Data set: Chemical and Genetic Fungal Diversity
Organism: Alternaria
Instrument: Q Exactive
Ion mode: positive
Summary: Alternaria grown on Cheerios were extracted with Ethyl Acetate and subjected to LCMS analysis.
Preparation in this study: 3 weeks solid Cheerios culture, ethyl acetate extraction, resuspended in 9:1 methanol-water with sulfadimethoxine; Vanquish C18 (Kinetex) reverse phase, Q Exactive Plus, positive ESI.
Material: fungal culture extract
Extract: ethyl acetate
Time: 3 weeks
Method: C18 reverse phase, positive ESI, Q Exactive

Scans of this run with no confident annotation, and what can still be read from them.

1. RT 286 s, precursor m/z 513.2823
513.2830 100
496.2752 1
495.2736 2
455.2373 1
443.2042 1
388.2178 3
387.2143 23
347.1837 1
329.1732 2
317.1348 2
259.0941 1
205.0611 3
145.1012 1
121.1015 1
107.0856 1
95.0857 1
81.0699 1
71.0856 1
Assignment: Likely formula C28H42O7 ([M+Na]+, ion C28H42NaO7+). (p = 0.75).
Annotated peaks: 513.2830 precursor; 495.2736 C28H40NaO6+; 443.2042 C23H32NaO7+; 387.2143 C21H32NaO5+; 347.1837 C18H28NaO5+; 329.1732 C18H26NaO4+; 145.1012 C11H13+; 95.0857 C7H11+; 71.0856 C5H11+

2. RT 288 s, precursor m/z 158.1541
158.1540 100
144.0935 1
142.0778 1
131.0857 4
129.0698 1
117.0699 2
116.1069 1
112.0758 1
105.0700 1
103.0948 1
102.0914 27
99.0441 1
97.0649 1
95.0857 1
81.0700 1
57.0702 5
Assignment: Likely formula C9H19NO ([M+H]+, ion C9H20NO+). A better scan would help confirm this. (p = 0.90).
Annotated peaks: 158.1540 precursor; 102.0914 C5H12NO+; 57.0702 C4H9+

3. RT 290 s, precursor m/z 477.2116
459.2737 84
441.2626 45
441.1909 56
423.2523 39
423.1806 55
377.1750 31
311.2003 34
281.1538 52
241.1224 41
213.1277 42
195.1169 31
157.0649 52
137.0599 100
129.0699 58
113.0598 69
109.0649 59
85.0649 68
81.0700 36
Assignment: Tentative composition C25H33O9+. (p = 0.76).
Annotated peaks: 441.1909 C25H29O7+; 423.1806 C25H27O6+; 377.1750 C24H25O4+; 311.2003 C21H27O2+; 281.1538 C19H21O2+; 241.1224 C16H17O2+; 213.1277 C15H17O+; 195.1169 C15H15+; 157.0649 C11H9O+; 137.0599 C8H9O2+; 129.0699 C10H9+; 113.0598 C6H9O2+; 109.0649 C7H9O+; 85.0649 C5H9O+; 81.0700 C6H9+

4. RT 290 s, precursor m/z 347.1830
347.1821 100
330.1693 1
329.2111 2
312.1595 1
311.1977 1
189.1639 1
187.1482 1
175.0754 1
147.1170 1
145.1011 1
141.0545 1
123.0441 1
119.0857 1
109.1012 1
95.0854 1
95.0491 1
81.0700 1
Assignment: Tentative composition C18H28NaO5+. This ion alone may not settle the call. (p = 0.77).
Annotated peaks: 347.1821 precursor; 189.1639 C14H21+; 187.1482 C14H19+; 175.0754 C11H11O2+; 147.1170 C11H15+; 145.1011 C11H13+; 141.0545 C7H9O3+; 123.0441 C7H7O2+; 119.0857 C9H11+; 109.1012 C8H13+; 95.0854 C7H11+; 95.0491 C6H7O+; 81.0700 C6H9+

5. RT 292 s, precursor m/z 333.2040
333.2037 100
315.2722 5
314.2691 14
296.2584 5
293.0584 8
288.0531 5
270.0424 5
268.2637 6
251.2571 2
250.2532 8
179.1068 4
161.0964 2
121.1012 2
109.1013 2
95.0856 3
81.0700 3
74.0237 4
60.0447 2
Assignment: Likely formula C18H30O4 ([M+Na]+, ion C18H30NaO4+).

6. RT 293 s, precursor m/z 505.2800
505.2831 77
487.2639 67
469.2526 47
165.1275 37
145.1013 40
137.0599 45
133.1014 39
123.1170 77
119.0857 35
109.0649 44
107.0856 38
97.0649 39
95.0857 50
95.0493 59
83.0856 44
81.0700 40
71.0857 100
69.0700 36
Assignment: Small ions: 165.1275 C11H17O+, 145.1013 C11H13+, 137.0599 C8H9O2+, 133.1014 C10H13+, 123.1170 C9H15+, 119.0857 C9H11+, 109.0649 C7H9O+, 107.0856 C8H11+, 97.0649 C6H9O+, 95.0857 C7H11+, 95.0493 C6H7O+, 83.0856 C6H11+, 81.0700 C6H9+, 71.0857 C5H11+, 69.0700 C5H9+. Formula: undetermined. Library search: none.

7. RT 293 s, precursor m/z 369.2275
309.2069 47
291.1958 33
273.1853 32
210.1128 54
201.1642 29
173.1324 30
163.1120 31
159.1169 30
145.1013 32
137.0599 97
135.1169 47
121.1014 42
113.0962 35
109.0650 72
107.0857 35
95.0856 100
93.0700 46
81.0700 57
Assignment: Likely formula C20H32O6 ([M+H]+, ion C20H33O6+). (p = 0.73).
Annotated peaks: 309.2069 C18H29O4+; 291.1958 C18H27O3+; 273.1853 C18H25O2+; 201.1642 C15H21+; 173.1324 C13H17+; 163.1120 C11H15O+; 159.1169 C12H15+; 145.1013 C11H13+; 137.0599 C8H9O2+; 135.1169 C10H15+; 113.0962 C7H13O+; 109.0650 C7H9O+; 107.0857 C8H11+; 95.0856 C7H11+; 93.0700 C7H9+; 81.0700 C6H9+

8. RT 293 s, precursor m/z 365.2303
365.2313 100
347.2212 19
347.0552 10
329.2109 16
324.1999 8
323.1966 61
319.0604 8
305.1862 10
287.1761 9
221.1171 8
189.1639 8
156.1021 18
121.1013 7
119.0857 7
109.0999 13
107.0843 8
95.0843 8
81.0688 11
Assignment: Tentative composition C19H34NaO5+. This ion alone may not settle the call.

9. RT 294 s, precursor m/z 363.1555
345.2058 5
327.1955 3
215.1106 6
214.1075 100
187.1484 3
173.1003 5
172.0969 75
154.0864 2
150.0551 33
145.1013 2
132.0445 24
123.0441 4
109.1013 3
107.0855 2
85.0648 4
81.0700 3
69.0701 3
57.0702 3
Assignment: Ranked ion formulas (unconfirmed): C18H23N2O6+, score 0.63. If right, neutral C18H22N2O6, [M+H]+. Assuming C18H23N2O6+: fragment formulas: 214.1075 C10H16NO4+, 172.0969 C8H14NO3+, 150.0551 C8H8NO2+, 132.0445 C8H6NO+, 123.0441 C7H7O2+. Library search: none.

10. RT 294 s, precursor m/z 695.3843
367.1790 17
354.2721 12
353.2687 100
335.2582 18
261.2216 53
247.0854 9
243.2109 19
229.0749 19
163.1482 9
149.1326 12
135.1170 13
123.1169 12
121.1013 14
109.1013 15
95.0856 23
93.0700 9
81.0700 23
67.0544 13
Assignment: Tentative composition C33H59O15+. (p = 0.55).
Annotated peaks: 353.2687 C21H37O4+; 335.2582 C21H35O3+; 261.2216 C18H29O+; 243.2109 C18H27+; 163.1482 C12H19+; 149.1326 C11H17+; 135.1170 C10H15+; 123.1169 C9H15+; 109.1013 C8H13+; 95.0856 C7H11+; 93.0700 C7H9+; 81.0700 C6H9+; 67.0544 C5H7+

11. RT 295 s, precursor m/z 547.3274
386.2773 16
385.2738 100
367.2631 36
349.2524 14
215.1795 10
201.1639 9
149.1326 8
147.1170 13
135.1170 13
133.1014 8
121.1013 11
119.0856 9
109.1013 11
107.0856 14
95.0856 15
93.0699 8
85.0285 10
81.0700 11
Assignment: Likely formula C31H46O8 ([M+H]+, ion C31H47O8+). (p = 0.85).
Annotated peaks: 385.2738 C25H37O3+; 367.2631 C25H35O2+; 349.2524 C25H33O+; 215.1795 C16H23+; 201.1639 C15H21+; 149.1326 C11H17+; 147.1170 C11H15+; 135.1170 C10H15+; 133.1014 C10H13+; 119.0856 C9H11+; 109.1013 C8H13+; 107.0856 C8H11+; 95.0856 C7H11+; 93.0699 C7H9+; 85.0285 C4H5O2+; 81.0700 C6H9+

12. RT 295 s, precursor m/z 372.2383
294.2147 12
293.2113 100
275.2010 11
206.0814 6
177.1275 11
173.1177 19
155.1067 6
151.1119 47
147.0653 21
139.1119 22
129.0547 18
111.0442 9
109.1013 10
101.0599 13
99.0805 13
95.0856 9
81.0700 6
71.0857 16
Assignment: Tentative composition C19H34NO6+. (p = 0.63).
Annotated peaks: 293.2113 C18H29O3+; 275.2010 C18H27O2+; 177.1275 C12H17O+; 173.1177 C9H17O3+; 155.1067 C9H15O2+; 151.1119 C10H15O+; 147.0653 C6H11O4+; 139.1119 C9H15O+; 129.0547 C6H9O3+; 111.0442 C6H7O2+; 109.1013 C8H13+; 101.0599 C5H9O2+; 99.0805 C6H11O+; 95.0856 C7H11+; 81.0700 C6H9+; 71.0857 C5H11+

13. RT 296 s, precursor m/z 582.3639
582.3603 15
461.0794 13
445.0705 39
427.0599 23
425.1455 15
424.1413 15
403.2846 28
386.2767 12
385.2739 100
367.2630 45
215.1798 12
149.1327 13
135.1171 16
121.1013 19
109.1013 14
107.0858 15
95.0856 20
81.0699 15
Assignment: Likely formula C31H48O9 ([M+NH4]+, ion C31H52NO9+). (p = 0.90).
Annotated peaks: 582.3603 precursor; 403.2846 C25H39O4+; 385.2739 C25H37O3+; 215.1798 C16H23+; 149.1327 C11H17+; 135.1171 C10H15+; 109.1013 C8H13+; 107.0858 C8H11+; 95.0856 C7H11+; 81.0699 C6H9+

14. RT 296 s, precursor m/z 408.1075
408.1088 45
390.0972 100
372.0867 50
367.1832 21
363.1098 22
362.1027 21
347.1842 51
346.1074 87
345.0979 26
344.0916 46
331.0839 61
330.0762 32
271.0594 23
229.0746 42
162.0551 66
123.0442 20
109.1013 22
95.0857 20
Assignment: Likely formula C22H17NO7 ([M+H]+, ion C22H18NO7+). (p = 0.85).
Annotated peaks: 408.1088 precursor; 390.0972 C22H16NO6+; 372.0867 C22H14NO5+; 363.1098 C21H17NO5+•; 362.1027 C21H16NO5+; 346.1074 C21H16NO4+; 344.0916 C21H14NO4+; 331.0839 C20H13NO4+•; 330.0762 C20H12NO4+; 271.0594 C15H11O5+; 162.0551 C9H8NO2+; 123.0442 C7H7O2+

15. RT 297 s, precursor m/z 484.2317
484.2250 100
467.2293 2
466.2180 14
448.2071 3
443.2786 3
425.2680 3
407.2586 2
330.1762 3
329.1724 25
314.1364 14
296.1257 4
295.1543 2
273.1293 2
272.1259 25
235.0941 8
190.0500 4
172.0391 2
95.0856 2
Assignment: Small ions: 95.0856 C7H11+. Formula: undetermined. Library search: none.

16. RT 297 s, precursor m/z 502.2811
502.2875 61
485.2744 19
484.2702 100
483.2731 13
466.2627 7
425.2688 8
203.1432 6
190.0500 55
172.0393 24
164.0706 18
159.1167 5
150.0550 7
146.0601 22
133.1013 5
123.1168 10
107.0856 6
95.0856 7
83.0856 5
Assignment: Precursor loses H2O to 484.2702. Ranked ion formulas (unconfirmed): C28H40NO7+, score 0.64. Assuming C28H40NO7+: fragments: 484.2702 C28H38NO6+, 425.2688 C27H37O4+, 203.1432 C14H19O+, 190.0500 C10H8NO3+, 172.0393 C10H6NO2+, 164.0706 C9H10NO2+, 159.1167 C12H15+, 150.0550 C8H8NO2+, 146.0601 C9H8NO+, 133.1013 C10H13+, 123.1168 C9H15+, 107.0856 C8H11+, 95.0856 C7H11+, 83.0856 C6H11+. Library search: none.

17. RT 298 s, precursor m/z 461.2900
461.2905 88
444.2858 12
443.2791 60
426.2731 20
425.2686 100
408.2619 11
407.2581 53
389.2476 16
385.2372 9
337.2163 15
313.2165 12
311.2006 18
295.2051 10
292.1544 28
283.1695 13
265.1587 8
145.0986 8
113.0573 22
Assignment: Likely formula C27H40O6 ([M+H]+, ion C27H41O6+). Class: Steroids and steroid derivatives. (p = 0.78).
Annotated peaks: 461.2905 precursor; 443.2791 C27H39O5+; 425.2686 C27H37O4+; 407.2581 C27H35O3+; 389.2476 C27H33O2+; 385.2372 C24H33O4+; 313.2165 C21H29O2+; 311.2006 C21H27O2+; 295.2051 C21H27O+; 283.1695 C19H23O2+

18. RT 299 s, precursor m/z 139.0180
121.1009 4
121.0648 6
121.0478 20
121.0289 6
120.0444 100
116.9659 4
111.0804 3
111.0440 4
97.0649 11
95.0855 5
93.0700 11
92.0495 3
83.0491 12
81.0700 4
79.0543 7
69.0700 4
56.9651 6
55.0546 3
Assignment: Probably not a sample metabolite as such: calcium adduct ion, CaC4H7N2O+. A better scan would help confirm this. (p = 0.77)

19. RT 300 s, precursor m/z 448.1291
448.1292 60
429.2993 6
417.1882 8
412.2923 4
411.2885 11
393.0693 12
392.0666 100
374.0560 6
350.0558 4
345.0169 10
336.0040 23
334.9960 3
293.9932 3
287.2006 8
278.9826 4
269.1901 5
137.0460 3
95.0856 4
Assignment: Reads as metal adduct ion. (p = 0.50)

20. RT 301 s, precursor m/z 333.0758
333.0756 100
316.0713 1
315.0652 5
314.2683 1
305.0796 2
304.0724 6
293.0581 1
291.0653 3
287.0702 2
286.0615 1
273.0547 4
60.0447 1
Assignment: Tentative composition C20H13O5+. (p = 0.85).
Annotated peaks: 333.0756 precursor; 315.0652 C20H11O4+; 304.0724 C19H12O4+•; 291.0653 C18H11O4+; 287.0702 C19H11O3+
Ranked candidates for C20H12O5 [M+H]+: Truncatone C, O=C1CCC(O)=c2c1c1c3ccc(O)c4c(O)ccc(c-1cc2=O)c34 (17%); 1,4,9-trihydroxy-1,2-dihydroperylene-3,10-dione, O=c1ccc2c3c(c4ccc(O)c5c(=O)ccc2c45)C(O)CC(O)=c13 (9%); O=C1CC2(O)C(=C3C=CC(=O)c4c(O)ccc2c43)c2cccc(O)c21 (4%); something else (70%)

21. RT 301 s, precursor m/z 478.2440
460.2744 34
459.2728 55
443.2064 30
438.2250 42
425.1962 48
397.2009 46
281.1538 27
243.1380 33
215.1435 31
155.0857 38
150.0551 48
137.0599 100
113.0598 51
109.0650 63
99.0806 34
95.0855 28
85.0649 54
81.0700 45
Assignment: Tentative composition C25H36NO8+. (p = 0.78).
Annotated peaks: 443.2064 C25H31O7+; 438.2250 C23H34O8+•; 425.1962 C25H29O6+; 397.2009 C24H29O5+; 281.1538 C19H21O2+; 243.1380 C16H19O2+; 215.1435 C15H19O+; 155.0857 C12H11+; 150.0551 C8H8NO2+; 137.0599 C8H9O2+; 113.0598 C6H9O2+; 109.0650 C7H9O+; 99.0806 C6H11O+; 95.0855 C7H11+; 85.0649 C5H9O+; 81.0700 C6H9+

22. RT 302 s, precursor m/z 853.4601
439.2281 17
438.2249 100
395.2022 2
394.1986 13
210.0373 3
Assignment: Tentative composition C48H66N2NaO10+. This ion alone may not settle the call. (p = 0.82).
Annotated peaks: 438.2249 C24H33NNaO5+; 394.1986 C22H29NNaO4+

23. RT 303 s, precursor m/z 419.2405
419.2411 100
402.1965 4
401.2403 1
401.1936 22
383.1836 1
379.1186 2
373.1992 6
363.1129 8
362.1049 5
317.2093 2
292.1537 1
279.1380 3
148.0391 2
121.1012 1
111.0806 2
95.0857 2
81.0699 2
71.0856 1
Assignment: Likely formula C22H36O6 ([M+Na]+, ion C22H36NaO6+).

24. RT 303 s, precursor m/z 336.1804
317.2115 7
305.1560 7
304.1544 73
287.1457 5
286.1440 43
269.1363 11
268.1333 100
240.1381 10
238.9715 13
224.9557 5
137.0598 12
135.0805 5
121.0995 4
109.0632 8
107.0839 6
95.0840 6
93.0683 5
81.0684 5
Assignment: Likely formula C18H25NO5 ([M+H]+, ion C18H26NO5+). A better scan would help confirm this. (p = 0.80).
Annotated peaks: 304.1544 C17H22NO4+; 286.1440 C17H20NO3+; 268.1333 C17H18NO2+; 240.1381 C16H18NO+; 137.0598 C8H9O2+; 135.0805 C9H11O+

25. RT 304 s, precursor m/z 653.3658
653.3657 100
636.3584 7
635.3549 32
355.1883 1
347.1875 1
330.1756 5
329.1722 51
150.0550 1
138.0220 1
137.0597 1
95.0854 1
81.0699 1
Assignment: Likely formula C36H54O9 ([M+Na]+, ion C36H54NaO9+). (p = 0.74).
Annotated peaks: 653.3657 precursor; 635.3549 C36H52NaO8+; 329.1722 C18H26NaO4+
Ranked candidates for C36H54O9 [M+Na]+: CCCC(O)CCCCCCCc1cc(O)cc(O)c1C(=O)OC(CCC)CCCCCCCc1cc(O)cc(O)c1C(=O)O (12%); something else (88%)
